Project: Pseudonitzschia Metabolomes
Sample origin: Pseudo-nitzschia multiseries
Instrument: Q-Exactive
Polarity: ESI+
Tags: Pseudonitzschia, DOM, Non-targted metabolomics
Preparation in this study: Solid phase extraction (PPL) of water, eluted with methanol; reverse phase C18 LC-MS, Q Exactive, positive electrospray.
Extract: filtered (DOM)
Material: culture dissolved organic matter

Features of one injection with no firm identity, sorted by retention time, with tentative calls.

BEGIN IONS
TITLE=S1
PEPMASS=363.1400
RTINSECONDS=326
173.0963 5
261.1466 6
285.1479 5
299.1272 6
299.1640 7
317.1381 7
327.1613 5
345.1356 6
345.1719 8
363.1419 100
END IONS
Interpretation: Tentative composition C17H24NaO7+. Estimated probability 0.72.
Peaks:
- 173.0963 C12H13O+
- 261.1466 C14H22NaO3+
- 363.1419 C17H24NaO7+ (precursor)

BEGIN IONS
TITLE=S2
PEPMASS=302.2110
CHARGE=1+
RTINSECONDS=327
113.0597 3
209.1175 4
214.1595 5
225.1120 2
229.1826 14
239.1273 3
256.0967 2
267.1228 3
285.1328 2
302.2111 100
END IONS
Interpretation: Low-mass fragments fit 113.0597 C6H9O2+. Ranked ion formulas (unconfirmed): C19H28NO2+, score 0.10. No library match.

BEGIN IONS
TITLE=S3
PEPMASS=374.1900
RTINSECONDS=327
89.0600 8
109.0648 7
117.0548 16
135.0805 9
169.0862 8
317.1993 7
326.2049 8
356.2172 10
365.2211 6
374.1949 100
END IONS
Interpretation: Low-mass fragments fit 169.0862 C9H13O3+, 135.0805 C9H11O+, 117.0548 C5H9O3+, 109.0648 C7H9O+, 89.0600 C4H9O2+. Possible markers: 89.0600 (polyethylene glycol unit). Formula: undetermined. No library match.
